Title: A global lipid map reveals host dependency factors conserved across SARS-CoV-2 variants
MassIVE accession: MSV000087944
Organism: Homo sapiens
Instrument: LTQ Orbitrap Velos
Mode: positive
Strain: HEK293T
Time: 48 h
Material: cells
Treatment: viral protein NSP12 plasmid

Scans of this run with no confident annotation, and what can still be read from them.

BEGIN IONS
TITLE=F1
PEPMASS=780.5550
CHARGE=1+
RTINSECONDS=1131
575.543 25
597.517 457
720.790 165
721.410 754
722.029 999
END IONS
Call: Best ion formula, uncertain: C42H80NNaO8P+. Much of the strong signal is not assigned to this ion.

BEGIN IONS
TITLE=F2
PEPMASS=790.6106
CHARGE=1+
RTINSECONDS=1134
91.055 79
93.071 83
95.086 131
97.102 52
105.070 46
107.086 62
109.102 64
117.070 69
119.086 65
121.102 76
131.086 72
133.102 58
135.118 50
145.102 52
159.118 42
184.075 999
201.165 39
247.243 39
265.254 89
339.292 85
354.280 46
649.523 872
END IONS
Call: Low-mass fragments fit 95.086 C7H11+, 93.071 C7H9+, 91.055 C7H7+.

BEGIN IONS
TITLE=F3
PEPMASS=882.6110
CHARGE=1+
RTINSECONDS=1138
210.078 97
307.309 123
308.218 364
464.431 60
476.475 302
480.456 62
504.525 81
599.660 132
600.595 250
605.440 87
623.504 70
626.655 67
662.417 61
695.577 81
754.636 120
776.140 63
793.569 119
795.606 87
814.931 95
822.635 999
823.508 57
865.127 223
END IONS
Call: Best ion formula, uncertain: C45H89NO13P+. This ion alone may not settle the call.

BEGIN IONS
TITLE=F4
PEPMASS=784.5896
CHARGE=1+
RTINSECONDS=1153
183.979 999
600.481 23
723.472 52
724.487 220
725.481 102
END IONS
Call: Best ion formula, uncertain: C44H83NO8P+.

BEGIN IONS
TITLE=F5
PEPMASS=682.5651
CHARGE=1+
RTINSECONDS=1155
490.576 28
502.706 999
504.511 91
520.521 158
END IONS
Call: Composition C40H76NO7+; not identified further. A better scan would help confirm this. Much of the strong signal is not assigned to this ion.

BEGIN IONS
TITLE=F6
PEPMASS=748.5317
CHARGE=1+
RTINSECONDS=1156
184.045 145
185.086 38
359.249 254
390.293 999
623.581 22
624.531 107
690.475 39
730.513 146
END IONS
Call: Best ion formula, uncertain: C43H75NO7P+.

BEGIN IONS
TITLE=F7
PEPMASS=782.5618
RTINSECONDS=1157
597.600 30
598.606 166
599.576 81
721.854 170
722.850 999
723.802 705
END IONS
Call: Best ion formula, uncertain: C42H80NNaO8P+. What was isolated is the M+2 isotope of that ion.

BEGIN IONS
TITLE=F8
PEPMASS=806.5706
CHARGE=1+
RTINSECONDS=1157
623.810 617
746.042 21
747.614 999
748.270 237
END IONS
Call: Best ion formula, uncertain: C44H82NNaO8P+. A better scan would help confirm this. Much of the strong signal is not assigned to this ion.

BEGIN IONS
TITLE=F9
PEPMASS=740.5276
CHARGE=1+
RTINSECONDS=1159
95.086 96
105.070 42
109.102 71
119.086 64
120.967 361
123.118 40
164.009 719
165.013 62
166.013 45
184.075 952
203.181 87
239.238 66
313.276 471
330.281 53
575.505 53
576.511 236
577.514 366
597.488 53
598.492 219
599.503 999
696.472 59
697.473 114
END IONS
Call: Composition C41H75NO8P+; not identified further.

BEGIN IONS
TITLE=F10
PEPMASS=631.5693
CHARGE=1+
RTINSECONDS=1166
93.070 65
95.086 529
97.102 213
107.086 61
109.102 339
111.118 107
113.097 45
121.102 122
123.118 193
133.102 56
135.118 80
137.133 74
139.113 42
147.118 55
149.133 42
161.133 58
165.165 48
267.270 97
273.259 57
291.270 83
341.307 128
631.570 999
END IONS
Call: C41H75O4+; most likely C41H76O5 as [M+H-H2O]+. No structure assigned. Likely class: Glycerolipids.

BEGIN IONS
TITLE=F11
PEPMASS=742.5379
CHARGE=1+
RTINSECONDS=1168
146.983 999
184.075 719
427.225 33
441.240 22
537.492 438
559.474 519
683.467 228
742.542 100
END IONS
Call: Best ion formula, uncertain: C39H78NNaO8P+.

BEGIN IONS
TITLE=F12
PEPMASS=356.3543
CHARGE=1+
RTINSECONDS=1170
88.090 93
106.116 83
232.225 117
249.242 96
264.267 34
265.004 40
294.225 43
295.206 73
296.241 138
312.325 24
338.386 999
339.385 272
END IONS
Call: Composition C22H46NO2+; not identified further. Much of the strong signal is not assigned to this ion.

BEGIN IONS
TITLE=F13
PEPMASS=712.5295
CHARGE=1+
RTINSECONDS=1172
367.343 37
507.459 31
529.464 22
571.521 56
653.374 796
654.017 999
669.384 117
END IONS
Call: Composition C38H76NNaO7P+; not identified further. A better scan would help confirm this. Much of the strong signal is not assigned to this ion.

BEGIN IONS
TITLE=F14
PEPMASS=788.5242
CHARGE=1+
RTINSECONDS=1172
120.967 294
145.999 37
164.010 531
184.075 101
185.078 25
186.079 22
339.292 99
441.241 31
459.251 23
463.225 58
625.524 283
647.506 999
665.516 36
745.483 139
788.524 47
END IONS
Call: Losses from the precursor: C2H8NO4P to 647.506. Best ion formula, uncertain: C43H76NNaO8P+. Likely class: Glycerophospholipids.

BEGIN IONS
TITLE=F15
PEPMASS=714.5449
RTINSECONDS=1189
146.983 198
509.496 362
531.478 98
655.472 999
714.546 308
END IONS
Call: Losses from the precursor: C3H9N to 655.472. Probably PC O-30:0, C38H78NO7P, as [M+Na]+.

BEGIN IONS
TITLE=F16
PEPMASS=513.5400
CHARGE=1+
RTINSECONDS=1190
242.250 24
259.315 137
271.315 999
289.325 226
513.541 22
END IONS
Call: Reads as inorganic or metal-containing ion. A better scan would help confirm this.

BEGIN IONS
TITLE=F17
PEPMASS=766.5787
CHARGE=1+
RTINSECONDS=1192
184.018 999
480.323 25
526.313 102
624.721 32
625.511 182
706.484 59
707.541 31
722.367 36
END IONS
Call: A weak lead: PC 36:3, C44H82NO8P, [M+H-H2O]+.

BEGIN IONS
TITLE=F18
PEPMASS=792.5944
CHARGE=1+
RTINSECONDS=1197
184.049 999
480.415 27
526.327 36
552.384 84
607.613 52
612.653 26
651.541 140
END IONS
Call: Best ion formula, uncertain: C46H83NO7P+. A better scan would help confirm this.

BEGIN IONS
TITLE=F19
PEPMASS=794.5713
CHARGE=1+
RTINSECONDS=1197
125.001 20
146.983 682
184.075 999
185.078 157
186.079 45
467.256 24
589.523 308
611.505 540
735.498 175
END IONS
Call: Losses from the precursor: C3H9N to 735.498. Best ion formula, uncertain: C43H82NNaO8P+.

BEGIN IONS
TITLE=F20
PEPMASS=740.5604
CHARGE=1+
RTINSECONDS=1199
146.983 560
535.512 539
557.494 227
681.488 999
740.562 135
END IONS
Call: Losses from the precursor: C3H9N to 681.488. A weak lead: PC O-32:1, C40H80NO7P, [M+Na]+.

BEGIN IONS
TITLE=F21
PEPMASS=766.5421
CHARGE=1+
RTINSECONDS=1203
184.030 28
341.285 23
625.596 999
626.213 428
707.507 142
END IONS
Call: Composition C43H77NO8P+; not identified further. A better scan would help confirm this. Much of the strong signal is not assigned to this ion.

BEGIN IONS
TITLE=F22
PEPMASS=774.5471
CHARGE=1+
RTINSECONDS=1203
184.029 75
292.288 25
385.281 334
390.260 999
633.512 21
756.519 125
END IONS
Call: Best ion formula, uncertain: C45H77NO7P+.
